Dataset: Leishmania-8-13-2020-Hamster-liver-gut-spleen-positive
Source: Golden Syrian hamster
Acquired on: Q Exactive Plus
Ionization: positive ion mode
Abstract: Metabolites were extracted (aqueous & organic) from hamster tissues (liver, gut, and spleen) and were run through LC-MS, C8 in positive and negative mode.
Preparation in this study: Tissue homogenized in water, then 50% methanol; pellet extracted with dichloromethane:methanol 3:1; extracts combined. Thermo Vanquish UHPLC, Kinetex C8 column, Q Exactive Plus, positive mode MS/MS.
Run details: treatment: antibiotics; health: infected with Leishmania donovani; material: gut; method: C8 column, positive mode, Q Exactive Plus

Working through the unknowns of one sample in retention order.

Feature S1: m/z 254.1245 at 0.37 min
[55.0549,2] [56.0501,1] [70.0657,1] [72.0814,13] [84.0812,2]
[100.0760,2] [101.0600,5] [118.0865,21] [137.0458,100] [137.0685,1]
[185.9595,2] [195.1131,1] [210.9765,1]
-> Tentative composition C10H16N5O3+.
Fragment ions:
- m/z 72.0814 C4H10N+
- m/z 101.0600 C5H9O2+
- m/z 118.0865 C5H12NO2+
- m/z 137.0458 C5H5N4O+
Candidates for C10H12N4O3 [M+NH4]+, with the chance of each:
- 30% Didanosine, O=c1nc[nH]c2c1ncn2C1CCC(CO)O1
- 70% other

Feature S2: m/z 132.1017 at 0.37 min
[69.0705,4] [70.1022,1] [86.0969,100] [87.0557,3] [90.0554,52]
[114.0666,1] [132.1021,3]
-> Tentatively Leucine, CC(C)CC(N)C(=O)O or a related isomer (C6H13NO2, [M+H]+). Class: Carboxylic acids and derivatives.
Fragment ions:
- m/z 69.0705 C5H9+ (loss of CH5NO2)
- m/z 86.0969 C5H12N+ (loss of CH2O2)
- m/z 90.0554 C3H8NO2+ (loss of C3H6)
- m/z 132.1021 C6H14NO2+ precursor
Candidates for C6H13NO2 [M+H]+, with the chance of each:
- 55% Leucine, CC(C)CC(N)C(=O)O
- 6% Isoleucine, CCC(C)C(N)C(=O)O
- 39% other

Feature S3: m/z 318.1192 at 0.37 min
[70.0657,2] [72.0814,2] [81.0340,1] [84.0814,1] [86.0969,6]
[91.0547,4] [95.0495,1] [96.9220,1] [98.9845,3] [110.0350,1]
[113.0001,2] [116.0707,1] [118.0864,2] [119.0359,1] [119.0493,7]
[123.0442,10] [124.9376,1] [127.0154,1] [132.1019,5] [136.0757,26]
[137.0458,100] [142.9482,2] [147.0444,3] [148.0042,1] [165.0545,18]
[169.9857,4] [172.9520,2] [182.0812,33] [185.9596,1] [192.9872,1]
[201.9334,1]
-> Small ions: 86.0969 C5H12N+. No formula scored well. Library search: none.

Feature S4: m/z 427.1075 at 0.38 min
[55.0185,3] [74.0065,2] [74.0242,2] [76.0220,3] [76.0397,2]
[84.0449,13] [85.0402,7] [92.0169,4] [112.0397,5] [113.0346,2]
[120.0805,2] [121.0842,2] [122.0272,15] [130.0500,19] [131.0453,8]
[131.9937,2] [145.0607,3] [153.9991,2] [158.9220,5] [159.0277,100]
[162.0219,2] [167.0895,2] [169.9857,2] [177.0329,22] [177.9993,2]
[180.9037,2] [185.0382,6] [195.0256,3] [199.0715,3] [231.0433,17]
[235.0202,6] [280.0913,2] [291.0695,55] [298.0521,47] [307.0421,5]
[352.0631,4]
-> Small ions: 130.0500 C5H8NO3+, 85.0402 C3H5N2O+, 84.0449 C4H6NO+. No formula scored well. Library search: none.

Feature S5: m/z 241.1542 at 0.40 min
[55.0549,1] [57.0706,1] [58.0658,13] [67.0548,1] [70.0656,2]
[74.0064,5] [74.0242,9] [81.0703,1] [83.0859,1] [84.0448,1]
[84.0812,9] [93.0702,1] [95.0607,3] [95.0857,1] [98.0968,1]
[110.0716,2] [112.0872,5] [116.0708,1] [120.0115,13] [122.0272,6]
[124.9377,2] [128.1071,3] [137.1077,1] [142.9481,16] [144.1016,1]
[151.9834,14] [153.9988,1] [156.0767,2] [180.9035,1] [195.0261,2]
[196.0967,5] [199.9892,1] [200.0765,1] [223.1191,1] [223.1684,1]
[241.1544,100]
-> Tentative composition C12H21N2O3+. This spectrum alone may not be enough to confirm it.

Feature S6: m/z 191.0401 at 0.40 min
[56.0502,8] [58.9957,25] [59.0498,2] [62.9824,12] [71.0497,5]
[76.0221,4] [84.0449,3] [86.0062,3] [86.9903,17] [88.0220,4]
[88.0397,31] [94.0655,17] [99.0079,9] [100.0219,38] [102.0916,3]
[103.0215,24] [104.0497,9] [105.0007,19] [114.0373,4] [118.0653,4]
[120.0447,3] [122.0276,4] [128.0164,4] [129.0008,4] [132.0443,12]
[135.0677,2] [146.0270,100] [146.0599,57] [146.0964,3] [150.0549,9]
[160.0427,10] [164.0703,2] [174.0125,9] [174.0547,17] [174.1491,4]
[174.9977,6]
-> Small ions: 104.0497 C7H6N+. No formula scored well. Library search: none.

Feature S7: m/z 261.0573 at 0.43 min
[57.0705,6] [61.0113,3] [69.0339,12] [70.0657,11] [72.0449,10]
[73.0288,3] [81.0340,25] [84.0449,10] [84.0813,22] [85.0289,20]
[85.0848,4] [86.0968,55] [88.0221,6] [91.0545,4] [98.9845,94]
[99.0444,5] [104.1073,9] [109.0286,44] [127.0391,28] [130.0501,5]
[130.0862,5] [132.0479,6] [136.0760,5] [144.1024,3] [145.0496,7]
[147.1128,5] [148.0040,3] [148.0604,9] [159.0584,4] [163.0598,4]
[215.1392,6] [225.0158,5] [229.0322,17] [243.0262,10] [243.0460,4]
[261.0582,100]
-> Losses from the precursor: CH4O to 229.0322. Small ions: 99.0444 C5H7O2+, 85.0289 C4H5O2+, 81.0340 C5H5O+, 69.0339 C4H5O+, 57.0705 C4H9+. No formula scored well. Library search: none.

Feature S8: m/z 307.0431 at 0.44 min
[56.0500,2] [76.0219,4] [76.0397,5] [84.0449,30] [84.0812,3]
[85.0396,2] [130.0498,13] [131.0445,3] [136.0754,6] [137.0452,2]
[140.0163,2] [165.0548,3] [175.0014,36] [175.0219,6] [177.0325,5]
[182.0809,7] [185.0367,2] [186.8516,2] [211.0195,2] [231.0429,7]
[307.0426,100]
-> Losses from the precursor: C5H8O4 to 175.0014. Small ions: 130.0498 C5H8NO3+, 84.0812 C5H10N+, 84.0449 C4H6NO+, 76.0397 C2H6NO2+, 56.0500 C3H6N+. No formula scored well. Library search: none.

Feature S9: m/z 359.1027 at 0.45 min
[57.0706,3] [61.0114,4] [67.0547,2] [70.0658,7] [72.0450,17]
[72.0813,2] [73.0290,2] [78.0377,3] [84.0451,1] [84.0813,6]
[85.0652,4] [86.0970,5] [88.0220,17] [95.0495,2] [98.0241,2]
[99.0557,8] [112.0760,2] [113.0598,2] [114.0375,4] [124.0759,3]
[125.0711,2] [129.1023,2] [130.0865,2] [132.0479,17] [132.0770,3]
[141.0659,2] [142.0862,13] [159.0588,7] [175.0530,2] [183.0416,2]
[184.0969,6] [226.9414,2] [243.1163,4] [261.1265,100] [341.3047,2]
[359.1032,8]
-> [M+H]+ of C11H23N2O7PS, probably Phosphopantetheine, CC(C)(COP(=O)(O)O)C(O)C(=O)NCCC(=O)NCCS. Class: Organic phosphoric acids and derivatives.
Fragment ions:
- m/z 70.0658 C4H8N+
- m/z 72.0450 C3H6NO+
- m/z 84.0813 C5H10N+
- m/z 86.0970 C5H12N+
- m/z 88.0220 C3H6NS+
- m/z 99.0557 C4H7N2O+
- m/z 114.0375 C5H8NS+
- m/z 132.0479 C5H10NOS+ from *CCC(=O)NCCS
- m/z 142.0862 C7H12NO2+
- m/z 159.0588 C6H11N2OS+
- m/z 184.0969 C9H14NO3+
- m/z 261.1265 C11H21N2O3S+ from *CC(C)(C)C(O)C(=O)NCCC(=O)NCCS
- m/z 359.1032 C11H24N2O7PS+ precursor
Candidates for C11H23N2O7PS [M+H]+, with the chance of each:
- 80% Phosphopantetheine, CC(C)(COP(=O)(O)O)C(O)C(=O)NCCC(=O)NCCS
- 20% other

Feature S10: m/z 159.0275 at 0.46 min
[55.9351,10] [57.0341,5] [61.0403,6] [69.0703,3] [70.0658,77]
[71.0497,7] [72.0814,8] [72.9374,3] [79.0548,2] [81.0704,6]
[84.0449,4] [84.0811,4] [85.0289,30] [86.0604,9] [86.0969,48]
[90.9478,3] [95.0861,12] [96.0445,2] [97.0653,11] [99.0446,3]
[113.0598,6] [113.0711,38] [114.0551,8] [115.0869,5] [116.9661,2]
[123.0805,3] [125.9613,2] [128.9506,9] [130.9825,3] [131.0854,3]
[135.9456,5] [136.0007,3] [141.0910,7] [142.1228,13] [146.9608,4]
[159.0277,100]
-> Small ions: 85.0289 C4H5O2+, 71.0497 C4H7O+, 57.0341 C3H5O+. No formula scored well. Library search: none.

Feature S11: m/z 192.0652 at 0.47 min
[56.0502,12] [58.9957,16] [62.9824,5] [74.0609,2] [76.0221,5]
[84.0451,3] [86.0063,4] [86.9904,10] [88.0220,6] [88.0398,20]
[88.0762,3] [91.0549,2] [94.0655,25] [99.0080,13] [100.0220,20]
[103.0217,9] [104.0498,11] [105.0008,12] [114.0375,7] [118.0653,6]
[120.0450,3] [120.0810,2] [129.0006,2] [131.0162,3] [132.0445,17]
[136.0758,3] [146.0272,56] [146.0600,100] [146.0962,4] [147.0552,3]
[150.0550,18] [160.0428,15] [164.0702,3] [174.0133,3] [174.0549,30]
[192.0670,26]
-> Ion C10H10NO3+, likely [M+H]+ of C10H9NO3; structure open.
Fragment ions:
- m/z 56.0502 C3H6N+
- m/z 88.0398 C3H6NO2+
- m/z 94.0655 C6H8N+ (loss of C4H2O3)
- m/z 99.0080 C4H3O3+ (loss of C6H7N)
- m/z 104.0498 C7H6N+ (loss of C3H4O3)
- m/z 118.0653 C8H8N+ (loss of C2H2O3)
- m/z 132.0445 C8H6NO+ (loss of C2H4O2)
- m/z 146.0600 C9H8NO+ (loss of CH2O2)
- m/z 150.0550 C8H8NO2+ (loss of C2H2O)
- m/z 174.0549 C10H8NO2+ (loss of H2O)
- m/z 192.0670 C10H10NO3+ precursor

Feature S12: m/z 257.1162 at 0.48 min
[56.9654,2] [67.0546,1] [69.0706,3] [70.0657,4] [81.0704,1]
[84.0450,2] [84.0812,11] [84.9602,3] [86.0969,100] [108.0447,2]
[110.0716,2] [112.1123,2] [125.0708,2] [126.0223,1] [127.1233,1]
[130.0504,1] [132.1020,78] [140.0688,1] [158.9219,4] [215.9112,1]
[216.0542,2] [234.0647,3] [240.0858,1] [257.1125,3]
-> Tentative formulas, best first: C8H21N2O5S+ 0.89. Top candidate: [M+H]+ of C8H20N2O5S. If C8H21N2O5S+: fragment formulas: 132.1020 C6H14NO2+, 86.0969 C5H12N+, 84.0812 C5H10N+. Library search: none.

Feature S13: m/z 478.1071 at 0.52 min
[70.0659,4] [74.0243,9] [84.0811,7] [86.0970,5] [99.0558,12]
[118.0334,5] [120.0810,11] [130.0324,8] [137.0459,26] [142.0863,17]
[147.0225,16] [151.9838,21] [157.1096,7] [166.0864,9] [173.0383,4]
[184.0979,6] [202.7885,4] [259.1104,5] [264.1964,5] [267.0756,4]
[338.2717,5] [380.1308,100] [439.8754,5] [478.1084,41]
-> Losses from the precursor: H3PO4 to 380.1308. Small ions: 120.0810 C8H10N+, 99.0558 C4H7N2O+, 86.0970 C5H12N+, 84.0811 C5H10N+, 74.0243 C2H4NO2+. No formula scored well. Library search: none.

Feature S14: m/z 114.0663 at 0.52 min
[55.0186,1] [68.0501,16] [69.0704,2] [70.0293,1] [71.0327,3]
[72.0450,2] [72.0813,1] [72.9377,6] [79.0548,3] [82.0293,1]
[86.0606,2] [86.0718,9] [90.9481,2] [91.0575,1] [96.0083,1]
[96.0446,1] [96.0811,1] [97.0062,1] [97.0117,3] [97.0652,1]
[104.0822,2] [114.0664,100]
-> The ion is C4H8N3O+.

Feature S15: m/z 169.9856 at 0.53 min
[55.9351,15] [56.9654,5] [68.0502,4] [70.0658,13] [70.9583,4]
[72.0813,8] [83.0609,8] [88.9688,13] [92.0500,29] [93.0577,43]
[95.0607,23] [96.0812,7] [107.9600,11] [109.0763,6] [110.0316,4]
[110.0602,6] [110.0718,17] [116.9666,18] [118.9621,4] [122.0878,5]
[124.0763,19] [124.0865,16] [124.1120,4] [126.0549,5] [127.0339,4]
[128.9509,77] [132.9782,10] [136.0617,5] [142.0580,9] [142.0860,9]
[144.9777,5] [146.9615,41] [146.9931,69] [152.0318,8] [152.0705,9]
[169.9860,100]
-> No formula scored well. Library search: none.

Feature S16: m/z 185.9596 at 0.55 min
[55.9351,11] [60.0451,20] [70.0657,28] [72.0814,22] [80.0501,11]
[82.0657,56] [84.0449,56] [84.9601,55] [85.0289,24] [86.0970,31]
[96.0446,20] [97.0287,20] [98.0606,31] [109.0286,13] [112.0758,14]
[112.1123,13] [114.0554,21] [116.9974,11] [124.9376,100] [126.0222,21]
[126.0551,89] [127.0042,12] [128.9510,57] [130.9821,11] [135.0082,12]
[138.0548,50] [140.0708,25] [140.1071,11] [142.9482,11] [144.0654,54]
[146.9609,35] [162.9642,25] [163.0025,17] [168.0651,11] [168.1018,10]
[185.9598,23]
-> No formula scored well. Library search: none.
